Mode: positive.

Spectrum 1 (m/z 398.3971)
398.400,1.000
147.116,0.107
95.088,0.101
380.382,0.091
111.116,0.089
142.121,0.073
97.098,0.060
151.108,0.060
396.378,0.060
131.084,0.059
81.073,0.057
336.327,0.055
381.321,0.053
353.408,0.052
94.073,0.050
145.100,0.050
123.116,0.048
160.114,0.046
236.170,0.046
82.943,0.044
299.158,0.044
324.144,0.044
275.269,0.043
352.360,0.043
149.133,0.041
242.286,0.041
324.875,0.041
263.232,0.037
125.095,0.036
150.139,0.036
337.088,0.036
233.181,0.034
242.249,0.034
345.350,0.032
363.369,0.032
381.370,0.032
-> Ion formula probably C25H52NO2+. A better scan would help confirm this. RT = 9.2 min

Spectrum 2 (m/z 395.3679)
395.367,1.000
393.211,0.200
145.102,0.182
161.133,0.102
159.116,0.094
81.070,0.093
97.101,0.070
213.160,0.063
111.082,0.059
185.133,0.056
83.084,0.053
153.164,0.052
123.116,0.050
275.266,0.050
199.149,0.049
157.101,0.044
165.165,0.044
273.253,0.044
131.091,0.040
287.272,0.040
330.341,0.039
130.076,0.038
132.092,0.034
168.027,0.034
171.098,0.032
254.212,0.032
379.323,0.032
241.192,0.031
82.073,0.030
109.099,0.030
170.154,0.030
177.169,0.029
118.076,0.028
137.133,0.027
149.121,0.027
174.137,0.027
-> Composition C29H47+; not identified further. A better scan would help confirm this. RT = 9.3 min

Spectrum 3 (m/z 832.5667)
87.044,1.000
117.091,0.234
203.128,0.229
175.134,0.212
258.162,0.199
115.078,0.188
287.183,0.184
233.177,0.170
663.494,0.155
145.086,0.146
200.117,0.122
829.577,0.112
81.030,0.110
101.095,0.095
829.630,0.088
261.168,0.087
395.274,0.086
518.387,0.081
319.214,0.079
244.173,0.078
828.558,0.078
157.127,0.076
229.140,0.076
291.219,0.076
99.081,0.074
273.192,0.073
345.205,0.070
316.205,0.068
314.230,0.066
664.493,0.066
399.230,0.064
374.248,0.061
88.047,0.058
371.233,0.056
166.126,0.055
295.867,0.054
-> Fragments with one fitting formula: 145.086 C7H13O3+, 99.081 C6H11O+, 87.044 C4H7O2+. RT = 9.2 min

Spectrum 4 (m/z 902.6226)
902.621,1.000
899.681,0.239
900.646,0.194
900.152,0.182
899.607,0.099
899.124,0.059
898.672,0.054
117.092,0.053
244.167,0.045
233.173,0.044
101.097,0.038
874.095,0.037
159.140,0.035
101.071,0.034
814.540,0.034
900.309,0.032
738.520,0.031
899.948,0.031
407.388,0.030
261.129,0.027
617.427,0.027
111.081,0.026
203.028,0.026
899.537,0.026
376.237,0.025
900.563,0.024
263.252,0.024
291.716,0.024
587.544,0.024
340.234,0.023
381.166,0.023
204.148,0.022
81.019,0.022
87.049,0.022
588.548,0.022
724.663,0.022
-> Fragments with one fitting formula: 117.092 C6H13O2+, 101.097 C6H13O+, 101.071 C4H9N2O+. RT = 9.2 min

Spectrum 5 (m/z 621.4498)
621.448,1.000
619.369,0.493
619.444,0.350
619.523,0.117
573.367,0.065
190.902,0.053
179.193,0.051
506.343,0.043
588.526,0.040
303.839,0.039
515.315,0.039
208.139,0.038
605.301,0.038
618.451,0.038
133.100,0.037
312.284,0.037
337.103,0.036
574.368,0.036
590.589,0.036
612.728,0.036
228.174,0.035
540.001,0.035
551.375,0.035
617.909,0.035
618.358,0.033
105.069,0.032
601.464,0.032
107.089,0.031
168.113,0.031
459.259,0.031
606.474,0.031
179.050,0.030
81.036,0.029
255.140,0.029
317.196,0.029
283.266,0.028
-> Ion formula probably C38H62NaO5+. Another ion of the same compound would help confirm this. RT = 9.2 min

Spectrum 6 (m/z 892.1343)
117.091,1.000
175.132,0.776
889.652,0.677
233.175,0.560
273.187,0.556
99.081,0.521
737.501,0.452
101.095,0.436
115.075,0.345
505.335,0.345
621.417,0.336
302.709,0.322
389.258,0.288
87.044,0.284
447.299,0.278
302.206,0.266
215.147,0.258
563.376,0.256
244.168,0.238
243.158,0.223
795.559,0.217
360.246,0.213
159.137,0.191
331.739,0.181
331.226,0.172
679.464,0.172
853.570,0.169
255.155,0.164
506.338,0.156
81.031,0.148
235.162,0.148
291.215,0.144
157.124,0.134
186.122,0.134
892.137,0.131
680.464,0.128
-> Fragments with one fitting formula: 117.091 C6H13O2+, 99.081 C6H11O+, 87.044 C4H7O2+. RT = 9.3 min

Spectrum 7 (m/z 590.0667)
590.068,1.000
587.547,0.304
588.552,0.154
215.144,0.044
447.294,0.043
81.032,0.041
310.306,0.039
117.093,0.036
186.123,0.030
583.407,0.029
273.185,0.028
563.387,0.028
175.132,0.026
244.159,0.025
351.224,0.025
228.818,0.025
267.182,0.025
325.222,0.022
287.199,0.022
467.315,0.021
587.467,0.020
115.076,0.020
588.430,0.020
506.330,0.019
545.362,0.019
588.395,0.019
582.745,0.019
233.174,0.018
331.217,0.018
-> Likely inorganic or metal-containing ion. A better scan would help confirm this. Estimated probability 0.78. RT = 9.1 min

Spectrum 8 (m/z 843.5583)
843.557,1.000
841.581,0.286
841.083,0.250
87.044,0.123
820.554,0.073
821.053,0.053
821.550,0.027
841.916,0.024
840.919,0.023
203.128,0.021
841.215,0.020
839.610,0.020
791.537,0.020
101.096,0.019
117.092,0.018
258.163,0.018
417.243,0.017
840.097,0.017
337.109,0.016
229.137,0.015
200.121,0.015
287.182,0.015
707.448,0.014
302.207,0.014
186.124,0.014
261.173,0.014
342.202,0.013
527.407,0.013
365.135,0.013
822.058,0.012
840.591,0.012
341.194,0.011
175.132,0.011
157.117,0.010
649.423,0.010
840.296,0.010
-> Fragments with one fitting formula: 101.096 C6H13O+, 87.044 C4H7O2+. RT = 9.2 min

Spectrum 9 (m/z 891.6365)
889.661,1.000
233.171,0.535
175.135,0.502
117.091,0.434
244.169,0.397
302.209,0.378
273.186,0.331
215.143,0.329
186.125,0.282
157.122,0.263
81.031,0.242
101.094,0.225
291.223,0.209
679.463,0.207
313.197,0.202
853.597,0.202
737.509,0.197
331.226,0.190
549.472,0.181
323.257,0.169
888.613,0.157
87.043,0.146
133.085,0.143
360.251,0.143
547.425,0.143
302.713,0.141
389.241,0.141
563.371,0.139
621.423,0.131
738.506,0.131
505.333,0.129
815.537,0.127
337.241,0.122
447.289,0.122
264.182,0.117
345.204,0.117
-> Fragments with one fitting formula: 157.122 C9H17O2+, 117.091 C6H13O2+, 87.043 C4H7O2+. RT = 9.2 min

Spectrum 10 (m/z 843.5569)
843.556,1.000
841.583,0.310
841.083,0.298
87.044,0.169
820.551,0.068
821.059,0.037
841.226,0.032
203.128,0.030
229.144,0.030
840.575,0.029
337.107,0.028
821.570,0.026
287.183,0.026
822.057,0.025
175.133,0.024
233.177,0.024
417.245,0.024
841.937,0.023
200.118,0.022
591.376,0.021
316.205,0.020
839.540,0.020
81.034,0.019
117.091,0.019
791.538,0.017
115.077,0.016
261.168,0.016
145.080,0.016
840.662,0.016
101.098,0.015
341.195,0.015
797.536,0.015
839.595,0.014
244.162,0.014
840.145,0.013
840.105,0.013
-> Fragments with one fitting formula: 117.091 C6H13O2+, 87.044 C4H7O2+. RT = 9.2 min

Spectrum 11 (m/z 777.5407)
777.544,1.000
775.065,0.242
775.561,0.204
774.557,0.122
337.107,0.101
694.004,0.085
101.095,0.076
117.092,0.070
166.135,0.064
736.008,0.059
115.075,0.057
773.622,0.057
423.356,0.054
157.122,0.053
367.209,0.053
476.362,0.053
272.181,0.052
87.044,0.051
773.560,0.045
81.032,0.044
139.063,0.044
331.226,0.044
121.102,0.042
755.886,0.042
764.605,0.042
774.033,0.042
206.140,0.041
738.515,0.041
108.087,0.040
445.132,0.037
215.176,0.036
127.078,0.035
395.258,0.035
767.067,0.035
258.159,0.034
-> Fragments with one fitting formula: 117.092 C6H13O2+, 87.044 C4H7O2+. RT = 9.3 min

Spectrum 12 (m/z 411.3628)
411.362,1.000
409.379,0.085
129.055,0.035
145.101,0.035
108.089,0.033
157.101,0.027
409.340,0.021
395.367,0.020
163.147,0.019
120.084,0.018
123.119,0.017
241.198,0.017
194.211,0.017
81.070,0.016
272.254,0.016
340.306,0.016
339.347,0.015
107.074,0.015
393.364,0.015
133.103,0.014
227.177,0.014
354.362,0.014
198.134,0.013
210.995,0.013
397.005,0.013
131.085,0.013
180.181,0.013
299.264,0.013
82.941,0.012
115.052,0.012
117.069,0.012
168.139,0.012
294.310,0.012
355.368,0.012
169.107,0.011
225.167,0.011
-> Composition C29H47O+; not identified further. A better scan would help confirm this. RT = 9.2 min

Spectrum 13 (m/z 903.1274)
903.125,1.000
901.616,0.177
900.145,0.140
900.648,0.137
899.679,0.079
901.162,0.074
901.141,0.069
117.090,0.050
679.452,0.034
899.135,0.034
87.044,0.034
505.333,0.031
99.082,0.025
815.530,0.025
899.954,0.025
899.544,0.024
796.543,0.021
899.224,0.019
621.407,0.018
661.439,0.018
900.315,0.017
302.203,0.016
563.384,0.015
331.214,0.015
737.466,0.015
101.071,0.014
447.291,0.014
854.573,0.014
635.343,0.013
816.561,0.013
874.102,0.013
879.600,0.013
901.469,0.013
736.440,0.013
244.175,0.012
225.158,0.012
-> Fragments with one fitting formula: 101.071 C4H9N2O+, 87.044 C4H7O2+. RT = 9.3 min

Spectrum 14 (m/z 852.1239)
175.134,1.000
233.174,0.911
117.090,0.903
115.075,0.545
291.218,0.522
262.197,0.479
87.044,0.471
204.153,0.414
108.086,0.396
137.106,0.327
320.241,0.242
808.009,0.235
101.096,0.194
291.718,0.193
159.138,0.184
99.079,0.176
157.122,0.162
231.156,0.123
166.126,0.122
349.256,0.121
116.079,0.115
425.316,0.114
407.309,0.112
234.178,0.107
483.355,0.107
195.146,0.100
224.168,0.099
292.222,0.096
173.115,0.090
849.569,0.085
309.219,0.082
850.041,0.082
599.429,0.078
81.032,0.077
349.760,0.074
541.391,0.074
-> Fragments with one fitting formula: 101.096 C6H13O+, 87.044 C4H7O2+. RT = 9.1 min

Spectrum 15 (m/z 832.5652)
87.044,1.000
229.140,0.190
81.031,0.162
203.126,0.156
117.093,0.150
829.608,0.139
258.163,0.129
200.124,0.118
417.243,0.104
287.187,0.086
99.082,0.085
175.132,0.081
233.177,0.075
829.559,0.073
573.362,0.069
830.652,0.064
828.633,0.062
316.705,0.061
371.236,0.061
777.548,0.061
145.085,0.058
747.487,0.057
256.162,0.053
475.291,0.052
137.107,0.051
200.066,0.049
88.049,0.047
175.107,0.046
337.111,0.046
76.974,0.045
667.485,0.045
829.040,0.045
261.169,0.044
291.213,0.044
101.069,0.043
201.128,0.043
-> Fragments with one fitting formula: 137.107 C8H13N2+, 87.044 C4H7O2+. RT = 9.2 min

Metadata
Organism: Homo sapiens
Mass spectrometer: maXis
Study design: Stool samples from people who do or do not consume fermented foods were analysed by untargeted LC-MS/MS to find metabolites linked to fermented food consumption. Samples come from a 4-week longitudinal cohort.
Run details: material: feces
Data set: Danone fermentation study
Accession: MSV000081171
